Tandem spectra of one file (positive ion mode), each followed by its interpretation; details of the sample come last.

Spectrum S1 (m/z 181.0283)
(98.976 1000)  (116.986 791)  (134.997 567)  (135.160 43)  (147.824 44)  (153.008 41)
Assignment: Reads as calcium adduct ion (CaC9H10Na+). Retention 679 s.

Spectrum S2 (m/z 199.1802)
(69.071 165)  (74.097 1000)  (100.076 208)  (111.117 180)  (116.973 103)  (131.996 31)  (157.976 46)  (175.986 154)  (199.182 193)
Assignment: By mass alone: 111.117 C8H15+, 100.076 C5H10NO+, 74.097 C4H12N+. Retention 707 s.

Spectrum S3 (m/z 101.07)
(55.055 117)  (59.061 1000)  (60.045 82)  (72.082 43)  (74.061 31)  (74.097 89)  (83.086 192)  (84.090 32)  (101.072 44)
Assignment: By mass alone: 60.045 C2H6NO+, 59.061 C2H7N2+, 55.055 C4H7+. Retention 675 s.

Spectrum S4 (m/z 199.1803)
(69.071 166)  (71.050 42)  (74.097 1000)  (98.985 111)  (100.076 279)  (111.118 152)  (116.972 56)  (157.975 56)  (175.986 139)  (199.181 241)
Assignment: By mass alone: 100.076 C5H10NO+, 74.097 C4H12N+, 69.071 C5H9+. Retention 696 s.

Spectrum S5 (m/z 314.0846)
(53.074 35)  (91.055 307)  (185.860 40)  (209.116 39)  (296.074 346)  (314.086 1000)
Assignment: By mass alone: 91.055 C7H7+. Commonly read as 91.055 (benzyl or tropylium), though other structures fit. Retention 706 s.

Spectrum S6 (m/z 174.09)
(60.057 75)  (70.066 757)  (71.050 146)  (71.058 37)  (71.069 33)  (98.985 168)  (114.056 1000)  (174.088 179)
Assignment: By mass alone: 71.050 C4H7O+, 70.066 C4H8N+. Commonly read as 70.066 (proline immonium), though other structures fit. Retention 687 s.

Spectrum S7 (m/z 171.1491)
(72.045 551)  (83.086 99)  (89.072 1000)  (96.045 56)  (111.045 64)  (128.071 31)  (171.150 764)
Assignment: By mass alone: 89.072 C3H9N2O+, 83.086 C6H11+, 72.045 C3H6NO+. Retention 704 s.

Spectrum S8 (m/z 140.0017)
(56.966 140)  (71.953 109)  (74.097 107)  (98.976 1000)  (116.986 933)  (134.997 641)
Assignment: Reads as inorganic or metal-containing ion. Retention 686 s.

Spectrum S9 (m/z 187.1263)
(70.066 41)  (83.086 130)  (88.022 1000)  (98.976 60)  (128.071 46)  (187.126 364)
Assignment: By mass alone: 83.086 C6H11+. Retention 675 s.

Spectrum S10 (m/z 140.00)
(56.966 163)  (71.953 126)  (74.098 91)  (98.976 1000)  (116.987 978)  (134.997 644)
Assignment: Reads as inorganic or metal-containing ion. Retention 676 s.

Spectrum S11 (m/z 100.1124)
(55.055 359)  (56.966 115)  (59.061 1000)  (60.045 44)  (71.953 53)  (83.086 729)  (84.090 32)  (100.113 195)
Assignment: By mass alone: 83.086 C6H11+, 55.055 C4H7+. Retention 671 s.

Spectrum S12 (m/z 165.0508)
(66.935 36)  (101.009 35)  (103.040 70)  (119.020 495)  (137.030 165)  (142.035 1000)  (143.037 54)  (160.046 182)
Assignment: Reads as magnesium adduct ion (MgC6H9N2O2+). Retention 670 s.

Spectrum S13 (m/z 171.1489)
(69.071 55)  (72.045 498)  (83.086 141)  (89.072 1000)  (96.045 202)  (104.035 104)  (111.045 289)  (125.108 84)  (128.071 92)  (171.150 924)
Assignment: By mass alone: 89.072 C3H9N2O+, 83.086 C6H11+, 72.045 C3H6NO+. Retention 693 s.

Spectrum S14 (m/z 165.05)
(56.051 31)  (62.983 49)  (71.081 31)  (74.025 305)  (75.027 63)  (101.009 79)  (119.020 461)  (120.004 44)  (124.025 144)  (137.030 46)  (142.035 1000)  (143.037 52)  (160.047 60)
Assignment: Reads as magnesium adduct ion (MgC6H9N2O2+). This scan alone may not settle the call. Retention 703 s.

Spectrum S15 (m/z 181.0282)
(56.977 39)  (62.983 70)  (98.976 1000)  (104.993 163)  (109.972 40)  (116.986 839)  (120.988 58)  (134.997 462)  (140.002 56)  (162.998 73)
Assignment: Reads as calcium adduct ion (CaC6H9N2O2+). Retention 690 s.

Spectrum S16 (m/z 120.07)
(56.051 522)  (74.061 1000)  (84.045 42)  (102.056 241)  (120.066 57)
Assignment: No annotation. Retention 699 s.

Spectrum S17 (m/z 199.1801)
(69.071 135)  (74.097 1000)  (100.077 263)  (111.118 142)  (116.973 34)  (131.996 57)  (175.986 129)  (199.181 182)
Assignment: By mass alone: 111.118 C8H15+, 100.077 C5H10NO+, 74.097 C4H12N+. Retention 686 s.

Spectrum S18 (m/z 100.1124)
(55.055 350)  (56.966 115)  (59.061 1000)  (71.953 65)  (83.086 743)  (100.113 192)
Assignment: By mass alone: 83.086 C6H11+, 55.055 C4H7+. Retention 705 s.

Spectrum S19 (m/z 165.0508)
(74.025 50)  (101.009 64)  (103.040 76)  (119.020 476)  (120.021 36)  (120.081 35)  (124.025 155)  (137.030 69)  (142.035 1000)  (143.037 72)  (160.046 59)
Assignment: Reads as magnesium adduct ion (MgC6H9N2O2+). Retention 682 s.

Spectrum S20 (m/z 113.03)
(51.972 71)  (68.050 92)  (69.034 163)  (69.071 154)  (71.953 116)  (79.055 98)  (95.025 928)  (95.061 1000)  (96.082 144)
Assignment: By mass alone: 68.050 C4H6N+. Retention 694 s.

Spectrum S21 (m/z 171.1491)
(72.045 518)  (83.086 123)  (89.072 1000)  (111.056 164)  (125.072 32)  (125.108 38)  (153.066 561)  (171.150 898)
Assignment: By mass alone: 89.072 C3H9N2O+, 83.086 C6H11+, 72.045 C3H6NO+. Retention 672 s.

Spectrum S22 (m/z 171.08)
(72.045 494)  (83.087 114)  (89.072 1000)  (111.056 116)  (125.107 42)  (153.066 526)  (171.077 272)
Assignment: By mass alone: 83.087 C6H11+. Retention 667 s.

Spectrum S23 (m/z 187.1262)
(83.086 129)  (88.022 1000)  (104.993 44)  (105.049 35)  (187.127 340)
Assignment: By mass alone: 83.086 C6H11+. Retention 706 s.

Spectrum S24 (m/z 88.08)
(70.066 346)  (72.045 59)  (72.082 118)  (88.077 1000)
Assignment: No confident match or formula. Retention 680 s.

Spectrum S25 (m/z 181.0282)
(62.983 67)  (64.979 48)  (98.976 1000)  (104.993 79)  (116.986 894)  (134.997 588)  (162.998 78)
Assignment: Reads as inorganic or metal-containing ion. Retention 712 s.

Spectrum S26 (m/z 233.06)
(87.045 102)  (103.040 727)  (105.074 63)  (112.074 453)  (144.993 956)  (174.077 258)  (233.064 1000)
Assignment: By mass alone: 103.040 C4H7O3+, 87.045 C4H7O2+. Retention 684 s.

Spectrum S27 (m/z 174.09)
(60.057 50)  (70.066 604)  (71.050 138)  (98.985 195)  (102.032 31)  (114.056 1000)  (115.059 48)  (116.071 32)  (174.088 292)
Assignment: By mass alone: 71.050 C4H7O+, 70.066 C4H8N+. Commonly read as 70.066 (proline immonium), though other structures fit. Retention 698 s.

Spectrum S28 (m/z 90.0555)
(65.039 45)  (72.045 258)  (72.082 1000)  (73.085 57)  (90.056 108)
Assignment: By mass alone: 72.045 C3H6NO+. Retention 669 s.

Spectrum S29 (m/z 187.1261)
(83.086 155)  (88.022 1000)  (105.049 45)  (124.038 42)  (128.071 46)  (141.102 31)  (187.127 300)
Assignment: By mass alone: 83.086 C6H11+. Retention 696 s.

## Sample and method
Organism: Flavobacterium_sp
Instrument: Q Exactive
Preparation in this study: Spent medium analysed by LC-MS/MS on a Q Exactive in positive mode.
Method: Q Exactive, positive mode, LC-MS/MS
Material: spent medium
Treatment: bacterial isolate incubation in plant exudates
Strain: URHB0058
Dataset: Avena isolates exudates uptake
Keywords: Avena, isolates, exudates, uptake
MassIVE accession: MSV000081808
